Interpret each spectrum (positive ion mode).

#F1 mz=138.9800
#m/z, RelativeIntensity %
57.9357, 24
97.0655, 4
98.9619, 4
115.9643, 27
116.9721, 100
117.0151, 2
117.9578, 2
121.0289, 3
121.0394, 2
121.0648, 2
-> Reads as inorganic or metal-containing ion. Observed at 461 s.

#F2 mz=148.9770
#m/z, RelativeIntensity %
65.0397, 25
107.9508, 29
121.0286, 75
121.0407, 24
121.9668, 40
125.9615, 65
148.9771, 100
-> Reads as inorganic or metal-containing ion. This scan alone may not settle the call. Observed at 462 s.

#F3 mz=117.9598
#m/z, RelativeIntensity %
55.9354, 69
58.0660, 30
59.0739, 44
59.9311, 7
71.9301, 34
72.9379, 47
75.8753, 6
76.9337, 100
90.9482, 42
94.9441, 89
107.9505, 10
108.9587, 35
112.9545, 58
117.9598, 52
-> Reads as inorganic or metal-containing ion. Observed at 463 s.

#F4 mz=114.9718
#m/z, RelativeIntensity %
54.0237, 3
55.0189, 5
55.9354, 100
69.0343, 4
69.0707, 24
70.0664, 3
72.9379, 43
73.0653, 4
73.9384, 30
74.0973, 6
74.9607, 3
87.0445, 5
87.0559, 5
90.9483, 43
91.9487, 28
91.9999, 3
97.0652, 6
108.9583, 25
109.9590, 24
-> Reads as inorganic or metal-containing ion. Observed at 465 s.

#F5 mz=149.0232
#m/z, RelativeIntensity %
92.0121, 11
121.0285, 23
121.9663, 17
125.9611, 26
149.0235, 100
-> Best ion formula, uncertain: C8H5O3+. Observed at 465 s.

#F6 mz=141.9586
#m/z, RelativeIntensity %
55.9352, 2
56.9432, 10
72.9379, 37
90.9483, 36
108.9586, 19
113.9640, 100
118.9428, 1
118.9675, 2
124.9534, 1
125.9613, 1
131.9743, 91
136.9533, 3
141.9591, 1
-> Reads as inorganic or metal-containing ion. Observed at 466 s.

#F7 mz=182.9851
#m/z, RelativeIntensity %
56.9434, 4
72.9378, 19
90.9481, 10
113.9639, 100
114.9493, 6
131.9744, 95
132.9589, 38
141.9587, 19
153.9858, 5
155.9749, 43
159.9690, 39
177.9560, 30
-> Reads as inorganic or metal-containing ion. Observed at 466 s.

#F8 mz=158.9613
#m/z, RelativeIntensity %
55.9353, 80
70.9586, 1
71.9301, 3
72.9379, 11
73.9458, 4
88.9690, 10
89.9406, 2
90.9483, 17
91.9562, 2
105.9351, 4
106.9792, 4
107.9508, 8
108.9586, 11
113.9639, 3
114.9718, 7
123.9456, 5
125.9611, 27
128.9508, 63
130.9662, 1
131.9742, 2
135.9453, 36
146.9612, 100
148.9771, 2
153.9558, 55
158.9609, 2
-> Reads as inorganic or metal-containing ion. Observed at 467 s.

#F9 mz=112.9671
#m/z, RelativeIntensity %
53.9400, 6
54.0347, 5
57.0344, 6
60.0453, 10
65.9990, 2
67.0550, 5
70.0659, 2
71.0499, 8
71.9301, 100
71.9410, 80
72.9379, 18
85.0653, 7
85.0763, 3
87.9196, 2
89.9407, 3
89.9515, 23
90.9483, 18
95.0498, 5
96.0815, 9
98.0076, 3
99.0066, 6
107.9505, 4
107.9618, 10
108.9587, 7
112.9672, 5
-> Reads as inorganic or metal-containing ion. Observed at 469 s.

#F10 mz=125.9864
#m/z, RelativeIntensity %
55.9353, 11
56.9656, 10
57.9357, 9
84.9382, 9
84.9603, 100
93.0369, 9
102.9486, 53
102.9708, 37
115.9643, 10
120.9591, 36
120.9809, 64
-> Reads as inorganic or metal-containing ion. Observed at 469 s.

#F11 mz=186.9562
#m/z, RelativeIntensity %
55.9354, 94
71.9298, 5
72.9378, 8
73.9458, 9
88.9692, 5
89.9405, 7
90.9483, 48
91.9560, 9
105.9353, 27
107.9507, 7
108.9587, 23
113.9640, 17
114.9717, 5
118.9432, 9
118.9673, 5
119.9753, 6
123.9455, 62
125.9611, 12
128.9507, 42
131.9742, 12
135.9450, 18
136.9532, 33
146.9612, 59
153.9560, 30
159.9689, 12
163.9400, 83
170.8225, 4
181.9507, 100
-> Reads as inorganic or metal-containing ion. Observed at 470 s.

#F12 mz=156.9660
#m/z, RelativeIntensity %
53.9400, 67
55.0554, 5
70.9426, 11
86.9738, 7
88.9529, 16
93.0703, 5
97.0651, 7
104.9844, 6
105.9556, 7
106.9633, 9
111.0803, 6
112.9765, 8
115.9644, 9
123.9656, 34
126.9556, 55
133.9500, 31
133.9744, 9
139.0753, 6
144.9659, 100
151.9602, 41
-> Reads as inorganic or metal-containing ion. Observed at 470 s.

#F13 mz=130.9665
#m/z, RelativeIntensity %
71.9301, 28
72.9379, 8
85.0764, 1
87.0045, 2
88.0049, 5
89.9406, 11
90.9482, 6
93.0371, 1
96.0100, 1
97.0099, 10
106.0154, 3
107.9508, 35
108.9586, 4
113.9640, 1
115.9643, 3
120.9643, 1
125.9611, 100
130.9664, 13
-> Reads as inorganic or metal-containing ion. Observed at 472 s.

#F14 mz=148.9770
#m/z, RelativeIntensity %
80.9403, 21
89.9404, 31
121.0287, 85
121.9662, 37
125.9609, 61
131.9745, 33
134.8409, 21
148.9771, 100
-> Reads as inorganic or metal-containing ion. Observed at 473 s.

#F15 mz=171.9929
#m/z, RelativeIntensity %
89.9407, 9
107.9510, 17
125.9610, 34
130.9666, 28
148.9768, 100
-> Reads as inorganic or metal-containing ion. Observed at 473 s.

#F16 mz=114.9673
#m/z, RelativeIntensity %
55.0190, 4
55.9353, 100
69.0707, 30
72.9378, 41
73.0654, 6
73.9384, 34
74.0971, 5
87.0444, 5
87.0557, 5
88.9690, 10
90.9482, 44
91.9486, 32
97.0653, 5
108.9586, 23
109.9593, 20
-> Reads as inorganic or metal-containing ion. Observed at 475 s.

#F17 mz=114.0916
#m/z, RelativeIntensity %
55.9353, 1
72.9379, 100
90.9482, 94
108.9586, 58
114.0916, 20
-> Best ion formula, uncertain: C6H12NO+. Much of the strong signal is not assigned to this ion. Observed at 476 s.

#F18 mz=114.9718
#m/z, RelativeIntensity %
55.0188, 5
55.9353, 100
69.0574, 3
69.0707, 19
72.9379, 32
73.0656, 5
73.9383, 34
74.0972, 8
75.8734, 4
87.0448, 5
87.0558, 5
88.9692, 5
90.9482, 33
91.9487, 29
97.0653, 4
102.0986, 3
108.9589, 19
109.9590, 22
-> Reads as inorganic or metal-containing ion. Observed at 476 s.

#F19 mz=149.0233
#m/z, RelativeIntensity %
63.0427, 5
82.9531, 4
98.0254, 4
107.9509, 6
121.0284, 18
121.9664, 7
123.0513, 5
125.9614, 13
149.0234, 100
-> Best ion formula, uncertain: C8H5O3+. Observed at 476 s.

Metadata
Acquired on: Q Exactive
Run type: blank
Method: iterative inclusion list acquisition
Dataset: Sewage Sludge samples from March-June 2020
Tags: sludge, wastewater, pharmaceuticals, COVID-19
